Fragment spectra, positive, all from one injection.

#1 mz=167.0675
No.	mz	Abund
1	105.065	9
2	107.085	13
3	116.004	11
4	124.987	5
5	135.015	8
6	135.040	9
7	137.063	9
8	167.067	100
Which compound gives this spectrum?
Ion formula C7H12NaO3+; adduct and structure open. Another ion of the same compound would help confirm this. Retention time: 47 s.

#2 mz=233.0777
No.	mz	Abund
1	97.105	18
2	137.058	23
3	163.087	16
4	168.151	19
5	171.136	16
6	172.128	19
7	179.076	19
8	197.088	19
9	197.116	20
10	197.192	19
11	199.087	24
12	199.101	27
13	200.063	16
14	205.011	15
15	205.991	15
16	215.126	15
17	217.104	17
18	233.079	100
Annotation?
Tentative composition C11H14NaO4+. Another ion of the same compound would help confirm this. Some main peaks are unassigned, so the spectrum may be mixed. Retention time: 49 s.

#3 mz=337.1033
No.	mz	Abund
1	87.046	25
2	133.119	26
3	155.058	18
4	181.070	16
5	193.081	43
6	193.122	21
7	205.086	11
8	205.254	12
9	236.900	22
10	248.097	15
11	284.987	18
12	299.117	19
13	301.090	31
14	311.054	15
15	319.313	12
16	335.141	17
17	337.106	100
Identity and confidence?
Ion formula C18H18NaO5+; adduct and structure open. Another ion of the same compound would help confirm this. Some main peaks are unassigned, so the spectrum may be mixed. Retention time: 52 s.

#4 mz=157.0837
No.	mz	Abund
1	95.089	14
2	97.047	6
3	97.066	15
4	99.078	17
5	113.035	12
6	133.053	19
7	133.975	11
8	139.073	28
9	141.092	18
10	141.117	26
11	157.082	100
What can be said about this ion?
Tentative composition C6H14NaO3+. A better scan would help confirm this. Retention time: 53 s.

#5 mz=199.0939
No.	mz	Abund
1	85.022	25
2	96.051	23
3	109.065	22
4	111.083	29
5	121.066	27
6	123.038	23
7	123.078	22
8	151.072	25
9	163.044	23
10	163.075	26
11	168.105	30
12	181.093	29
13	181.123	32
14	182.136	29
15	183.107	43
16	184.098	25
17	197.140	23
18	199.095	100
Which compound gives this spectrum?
Tentative composition C10H15O4+. A better scan would help confirm this. Some main peaks are unassigned, so the spectrum may be mixed. Retention time: 56 s.

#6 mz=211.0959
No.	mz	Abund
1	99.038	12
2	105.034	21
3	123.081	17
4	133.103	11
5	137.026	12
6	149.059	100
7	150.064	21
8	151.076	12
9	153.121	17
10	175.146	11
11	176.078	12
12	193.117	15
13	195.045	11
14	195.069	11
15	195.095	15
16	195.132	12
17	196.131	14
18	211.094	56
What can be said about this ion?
Tentative composition C11H15O4+. Retention time: 56 s.

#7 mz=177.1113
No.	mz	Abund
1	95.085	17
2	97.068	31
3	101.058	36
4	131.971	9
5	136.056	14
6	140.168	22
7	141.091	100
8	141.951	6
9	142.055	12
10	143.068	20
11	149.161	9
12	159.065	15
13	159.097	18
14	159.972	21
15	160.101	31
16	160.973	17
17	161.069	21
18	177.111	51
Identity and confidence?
Tentative composition C8H17O4+. Retention time: 57 s.

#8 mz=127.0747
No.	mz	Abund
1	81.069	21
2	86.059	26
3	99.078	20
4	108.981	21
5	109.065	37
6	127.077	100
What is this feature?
C7H11O2+; most likely C7H10O2 as [M+H]+. No structure assigned. Retention time: 57 s.

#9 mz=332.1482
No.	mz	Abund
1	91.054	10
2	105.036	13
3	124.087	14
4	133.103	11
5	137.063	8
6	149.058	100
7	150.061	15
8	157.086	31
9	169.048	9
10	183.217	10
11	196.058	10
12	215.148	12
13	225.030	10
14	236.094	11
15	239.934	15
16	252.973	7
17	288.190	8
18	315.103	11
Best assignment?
Likely Diethylene glycol dibenzoate, O=C(OCCOCCOC(=O)c1ccccc1)c1ccccc1 (C18H18O5, [M+NH4]+). A better scan would help confirm this. Estimated probability 0.72. Retention time: 59 s.
Peak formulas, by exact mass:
- 91.054 C7H7+
- 133.103 C10H13+
- 149.058 C9H9O2+ (piece *CCOC(=O)c1ccccc1)
- 157.086 C8H13O3+
- 169.048 C8H9O4+
- 196.058 C9H10NO4+
- 236.094 C12H14NO4+ loss of C6H8O
Candidates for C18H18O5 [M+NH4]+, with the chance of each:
- Diethylene glycol dibenzoate, O=C(OCCOCCOC(=O)c1ccccc1)c1ccccc1, p=0.72
- something else, p=0.28

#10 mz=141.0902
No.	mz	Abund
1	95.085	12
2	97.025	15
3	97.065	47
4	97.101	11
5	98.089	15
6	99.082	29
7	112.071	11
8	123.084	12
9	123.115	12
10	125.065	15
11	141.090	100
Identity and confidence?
Tentative composition C8H13O2+. Estimated probability 0.89. Retention time: 60 s.
Peak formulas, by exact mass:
- 95.085 C7H11+ loss of CH2O2
- 97.065 C6H9O+ loss of C2H4O
- 97.101 C7H13+ loss of CO2
- 99.082 C6H11O+ loss of C2H2O
- 141.090 C8H13O2+ (precursor)
Candidates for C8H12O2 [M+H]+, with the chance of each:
- 1-(2-methyl-3,4-dihydro-2H-pyran-3-yl)ethanone, CC(=O)C1CC=COC1C, p=0.04
- 2-[(2R,6R)-2-methyl-3,6-dihydro-2H-pyran-6-yl]acetaldehyde, CC1CC=CC(CC=O)O1, p=0.03
- 1-hydroxyocta-1,4-dien-3-one, CCCC=CC(=O)C=CO, p=0.03
- something else, p=0.90

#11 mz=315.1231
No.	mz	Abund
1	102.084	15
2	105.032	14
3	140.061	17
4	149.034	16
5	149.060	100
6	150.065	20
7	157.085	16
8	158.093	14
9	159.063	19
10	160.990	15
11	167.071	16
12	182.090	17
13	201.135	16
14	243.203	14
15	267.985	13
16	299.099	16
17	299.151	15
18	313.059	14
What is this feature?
Tentative composition C18H19O5+. A better scan would help confirm this. Retention time: 63 s.

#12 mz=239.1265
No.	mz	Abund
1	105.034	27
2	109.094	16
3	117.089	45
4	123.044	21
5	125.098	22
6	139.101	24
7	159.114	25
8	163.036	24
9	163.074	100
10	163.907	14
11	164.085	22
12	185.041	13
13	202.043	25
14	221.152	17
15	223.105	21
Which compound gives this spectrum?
Candidate ion formulas, none certain: C13H19O4+, score 0.20. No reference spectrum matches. Retention time: 70 s.

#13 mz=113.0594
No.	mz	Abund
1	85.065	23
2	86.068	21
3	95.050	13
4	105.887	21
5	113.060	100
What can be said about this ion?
C6H9O2+; most likely C6H8O2 as [M+H]+. No structure assigned. Retention time: 72 s.

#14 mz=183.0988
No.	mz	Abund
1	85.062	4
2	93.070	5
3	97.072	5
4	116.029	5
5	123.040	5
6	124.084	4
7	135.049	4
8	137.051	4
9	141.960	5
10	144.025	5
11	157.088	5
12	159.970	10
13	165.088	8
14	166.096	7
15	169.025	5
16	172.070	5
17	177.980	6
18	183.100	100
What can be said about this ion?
Tentative composition C8H16NaO3+. Retention time: 75 s.

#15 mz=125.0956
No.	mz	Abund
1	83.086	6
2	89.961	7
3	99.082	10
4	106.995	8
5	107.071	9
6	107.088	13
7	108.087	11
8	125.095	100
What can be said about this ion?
Tentative composition C8H13O+. Retention time: 83 s.

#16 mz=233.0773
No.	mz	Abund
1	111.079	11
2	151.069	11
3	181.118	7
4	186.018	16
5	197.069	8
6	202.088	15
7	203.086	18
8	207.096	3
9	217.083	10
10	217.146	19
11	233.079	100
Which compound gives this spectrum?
Tentative composition C11H14NaO4+. A better scan would help confirm this. Retention time: 83 s.

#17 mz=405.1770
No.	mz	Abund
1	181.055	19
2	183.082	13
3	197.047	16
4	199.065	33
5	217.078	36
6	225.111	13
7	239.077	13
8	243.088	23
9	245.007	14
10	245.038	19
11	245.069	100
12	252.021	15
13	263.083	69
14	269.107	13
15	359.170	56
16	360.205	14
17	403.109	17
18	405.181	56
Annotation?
Neutral losses: CH2O2 to 359.170, C6H12O6 to 225.111. Candidate ion formulas, none certain: C19H25N4O6+, score 0.17. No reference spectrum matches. Retention time: 85 s.

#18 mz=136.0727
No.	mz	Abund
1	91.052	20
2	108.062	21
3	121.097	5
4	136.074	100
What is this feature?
Tentative composition C6H11NNaO+. A better scan would help confirm this. Retention time: 85 s.

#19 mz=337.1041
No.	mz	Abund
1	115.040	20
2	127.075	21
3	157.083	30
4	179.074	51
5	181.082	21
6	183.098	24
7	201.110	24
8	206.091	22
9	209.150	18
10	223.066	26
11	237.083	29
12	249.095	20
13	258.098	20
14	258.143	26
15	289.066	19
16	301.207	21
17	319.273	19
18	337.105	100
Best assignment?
Ion formula C18H18NaO5+; adduct and structure open. Another ion of the same compound would help confirm this. Retention time: 89 s.

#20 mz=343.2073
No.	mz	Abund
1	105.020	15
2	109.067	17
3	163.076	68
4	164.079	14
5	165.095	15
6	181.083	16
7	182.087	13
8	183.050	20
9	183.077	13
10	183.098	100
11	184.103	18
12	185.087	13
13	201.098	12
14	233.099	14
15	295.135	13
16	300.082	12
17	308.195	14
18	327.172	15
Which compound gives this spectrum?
Ion formula C16H32NaO6+; adduct and structure open. A better scan would help confirm this. Estimated probability 0.95. Retention time: 92 s.
Peak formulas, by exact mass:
- 105.020 C3H5O4+
- 109.067 C7H9O+
- 163.076 C10H11O2+
- 181.083 C8H14NaO3+
- 183.098 C8H16NaO3+
- 233.099 C8H18NaO6+

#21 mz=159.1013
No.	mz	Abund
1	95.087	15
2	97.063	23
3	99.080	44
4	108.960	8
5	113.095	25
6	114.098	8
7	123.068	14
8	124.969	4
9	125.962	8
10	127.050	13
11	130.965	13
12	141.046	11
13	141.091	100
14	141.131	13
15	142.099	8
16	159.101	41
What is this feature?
C8H15O3+; most likely C8H14O3 as [M+H]+. No structure assigned. A better scan would help confirm this. Estimated probability 0.81. Retention time: 94 s.
Peak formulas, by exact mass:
- 95.087 C7H11+ loss of CH2O2 + H2O
- 99.080 C6H11O+ loss of C2H4O2
- 113.095 C7H13O+ loss of CH2O2
- 141.091 C8H13O2+ loss of H2O
- 159.101 C8H15O3+ (precursor)
Candidates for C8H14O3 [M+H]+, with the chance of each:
- 4-[(2S,3R)-3-hydroxybutan-2-yl]-3-methyloxetan-2-one, CC(O)C(C)C1OC(=O)C1C, p=0.12
- 7-keto-n-caprylic acid, CC(=O)CCCCCC(=O)O, p=0.05
- 2,5-dimethyl-6-oxohexanoic acid, CC(C=O)CCC(C)C(=O)O, p=0.03
- something else, p=0.80

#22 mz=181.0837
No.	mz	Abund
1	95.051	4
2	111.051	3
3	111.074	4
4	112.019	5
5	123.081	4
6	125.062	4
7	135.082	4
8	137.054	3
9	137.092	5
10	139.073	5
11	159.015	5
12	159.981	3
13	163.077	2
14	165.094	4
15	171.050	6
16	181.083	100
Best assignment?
Ion formula C8H14NaO3+; adduct and structure open. Another ion of the same compound would help confirm this. Retention time: 100 s.

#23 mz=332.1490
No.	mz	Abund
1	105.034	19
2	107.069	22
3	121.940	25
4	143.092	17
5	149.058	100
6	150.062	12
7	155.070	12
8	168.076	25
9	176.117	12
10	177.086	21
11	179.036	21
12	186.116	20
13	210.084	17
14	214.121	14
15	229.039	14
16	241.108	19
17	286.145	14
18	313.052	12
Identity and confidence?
Tentative composition C18H22NO5+. Estimated probability 0.75. Retention time: 103 s.
Peak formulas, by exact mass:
- 105.034 C7H5O+
- 107.069 C4H11O3+
- 149.058 C9H9O2+
- 155.070 C8H11O3+
- 214.121 C14H16NO+
- 241.108 C12H17O5+ loss of C6H5N
- 286.145 C17H20NO3+ loss of CH2O2
Candidates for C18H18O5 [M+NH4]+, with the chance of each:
- Diethylene glycol dibenzoate, O=C(OCCOCCOC(=O)c1ccccc1)c1ccccc1, p=0.15
- something else, p=0.85

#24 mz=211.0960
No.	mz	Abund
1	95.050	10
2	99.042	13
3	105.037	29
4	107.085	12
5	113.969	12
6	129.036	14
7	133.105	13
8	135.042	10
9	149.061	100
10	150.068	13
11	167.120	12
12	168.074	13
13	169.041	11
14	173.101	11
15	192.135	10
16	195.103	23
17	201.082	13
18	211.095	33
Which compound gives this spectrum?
Tentative composition C11H15O4+. Retention time: 107 s.

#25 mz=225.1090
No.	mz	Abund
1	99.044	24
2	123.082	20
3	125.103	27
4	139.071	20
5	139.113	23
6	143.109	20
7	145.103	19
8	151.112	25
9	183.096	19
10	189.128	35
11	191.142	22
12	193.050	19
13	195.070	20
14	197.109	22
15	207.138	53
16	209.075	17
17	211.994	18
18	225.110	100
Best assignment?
Small ions: 139.113 C9H15O+. No confident formula. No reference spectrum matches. Retention time: 108 s.

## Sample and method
MS platform: maXis
Method: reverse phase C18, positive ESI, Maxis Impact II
Run type: blank
Title: Lululemon clothes study
